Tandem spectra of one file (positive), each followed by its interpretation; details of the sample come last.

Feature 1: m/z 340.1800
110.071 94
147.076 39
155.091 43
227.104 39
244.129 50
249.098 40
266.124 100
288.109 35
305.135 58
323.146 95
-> Small ions: 155.091 C6H11N4O+, 110.071 C5H8N3+. No formula scored well. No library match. RT = 202 s

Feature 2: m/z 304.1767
98.060 8 C5H8NO+
120.080 9 C8H10N+
175.086 11 C10H11N2O+
200.106 16 C13H14NO+
217.133 42 C13H17N2O+ loss of C2H5N3O
218.137 7
245.128 100 C14H17N2O2+ loss of CH5N3
246.131 17
287.152 5
304.176 16 C15H22N5O2+ precursor
-> Likely N=C(N)NCCCC1NC(=O)C(Cc2ccccc2)NC1=O or a close isomer (C15H21N5O2, [M+H]+). Likely class: Carboxylic acids and derivatives. RT = 204 s.
Candidates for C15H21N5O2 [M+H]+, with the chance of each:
- 74% N=C(N)NCCCC1NC(=O)C(Cc2ccccc2)NC1=O
- 26% something else

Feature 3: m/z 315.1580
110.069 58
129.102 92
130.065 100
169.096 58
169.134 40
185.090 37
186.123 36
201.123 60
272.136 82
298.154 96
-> Small ions: 130.065 C9H8N+, 129.102 C6H13N2O+. No formula scored well. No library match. RT = 200 s

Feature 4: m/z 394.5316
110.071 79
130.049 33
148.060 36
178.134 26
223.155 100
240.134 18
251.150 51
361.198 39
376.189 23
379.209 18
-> Small ions: 148.060 C5H10NO4+, 130.049 C5H8NO3+, 110.071 C5H8N3+. No formula scored well. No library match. RT = 209 s

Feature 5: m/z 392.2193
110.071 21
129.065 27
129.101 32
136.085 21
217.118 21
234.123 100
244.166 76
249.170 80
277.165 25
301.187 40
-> Small ions: 129.065 C5H9N2O2+, 110.071 C5H8N3+. No formula scored well. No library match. RT = 216 s

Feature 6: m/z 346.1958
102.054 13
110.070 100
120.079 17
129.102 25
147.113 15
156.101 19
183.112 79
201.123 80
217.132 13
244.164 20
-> Small ions: 129.102 C6H13N2O+, 110.070 C5H8N3+, 102.054 C4H8NO2+. No formula scored well. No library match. RT = 206 s

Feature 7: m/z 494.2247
110.070 23 C5H8N3+
129.101 25 C6H13N2O+
136.075 91 C8H10NO+
145.059 23 C5H9N2O3+
157.097 47 C7H13N2O2+
185.091 61 C8H13N2O3+
233.128 39 C13H17N2O2+
234.109 48
261.122 26 C14H17N2O3+
331.161 100
-> [M+H]+ of C22H31N5O8; a weak lead is CC(NC(=O)CNC(=O)C(CO)NC(=O)C1CCCN1C(=O)C(N)Cc1ccc(O)cc1)C(=O)O or something close to it. RT = 205 s.
Candidates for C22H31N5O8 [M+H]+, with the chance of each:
- 68% CC(NC(=O)CNC(=O)C(CO)NC(=O)C1CCCN1C(=O)C(N)Cc1ccc(O)cc1)C(=O)O
- 32% something else

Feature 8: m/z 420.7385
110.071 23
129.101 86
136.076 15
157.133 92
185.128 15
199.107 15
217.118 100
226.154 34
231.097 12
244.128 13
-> Small ions: 157.133 C8H17N2O+, 136.076 C8H10NO+, 110.071 C5H8N3+. No formula scored well. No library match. RT = 214 s

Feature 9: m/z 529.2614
127.086 16 C6H11N2O+
129.101 14 C6H13N2O+
155.082 30 C7H11N2O2+
159.076 20 C6H11N2O3+
187.071 31 C7H11N2O4+
187.107 100 C8H15N2O3+
188.109 11
203.102 9
226.118 15 C10H16N3O3+
244.129 56
-> Best ion formula, uncertain: C22H37N6O9+. RT = 210 s.
Candidates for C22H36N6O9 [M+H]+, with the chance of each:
- 12% CC(NC(=O)C1CCCN1C(=O)CNC(=O)C(NC(=O)C(CCC(=O)O)NC(=O)CN)C(C)C)C(=O)O (in silico)
- 88% something else

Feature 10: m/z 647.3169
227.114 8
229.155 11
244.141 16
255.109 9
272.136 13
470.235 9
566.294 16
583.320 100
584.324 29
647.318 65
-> Best ion formula, uncertain: C26H47N8O9S+. RT = 199 s

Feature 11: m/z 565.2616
136.075 24 C8H10NO+
157.097 27 C7H13N2O2+
185.091 48 C8H13N2O3+
207.112 22 C11H15N2O2+
224.104 9
234.108 33 C8H16N3O5+
235.109 11
313.150 11 C13H21N4O5+
331.161 100
332.164 15
-> Likely formula C25H36N6O9 ([M+H]+, ion C25H37N6O9+). Likely class: Polypeptides. RT = 216 s.
Candidates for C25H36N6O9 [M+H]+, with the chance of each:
- 11% CC(N)C(=O)NC(Cc1ccc(O)cc1)C(=O)N1CCCC1C(=O)NC(CO)C(=O)NCC(=O)NC(C)C(=O)O (in silico)
- 89% something else

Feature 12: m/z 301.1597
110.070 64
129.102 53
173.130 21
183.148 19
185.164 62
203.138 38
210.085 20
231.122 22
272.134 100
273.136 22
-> Small ions: 129.102 C6H13N2O+, 110.070 C5H8N3+. No formula scored well. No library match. RT = 200 s

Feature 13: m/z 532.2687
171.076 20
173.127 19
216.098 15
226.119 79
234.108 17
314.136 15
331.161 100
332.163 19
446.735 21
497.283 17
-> Small ions: 171.076 C7H11N2O3+. No formula scored well. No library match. RT = 205 s

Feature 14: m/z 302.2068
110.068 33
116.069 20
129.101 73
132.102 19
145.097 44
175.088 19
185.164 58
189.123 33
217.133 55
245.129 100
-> Small ions: 145.097 C6H13N2O2+, 132.102 C6H14NO2+, 116.069 C5H10NO2+. No formula scored well. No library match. RT = 211 s

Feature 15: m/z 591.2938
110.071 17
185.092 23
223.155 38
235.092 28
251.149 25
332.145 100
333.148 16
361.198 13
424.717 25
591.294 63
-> Small ions: 110.071 C5H8N3+. No formula scored well. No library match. RT = 209 s

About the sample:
Source: Staphylococcus aureus
Acquired on: maXis
Study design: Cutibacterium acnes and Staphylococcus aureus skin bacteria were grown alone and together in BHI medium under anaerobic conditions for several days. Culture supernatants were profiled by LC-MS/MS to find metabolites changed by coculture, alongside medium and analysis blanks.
Sample: time: day 6; medium: BHI broth, anaerobic; extract: methanol-water (4:1); material: culture supernatant; strain: JE2; treatment: monoculture
Study: C.acnes and S.aureus BHI coculture
Tags: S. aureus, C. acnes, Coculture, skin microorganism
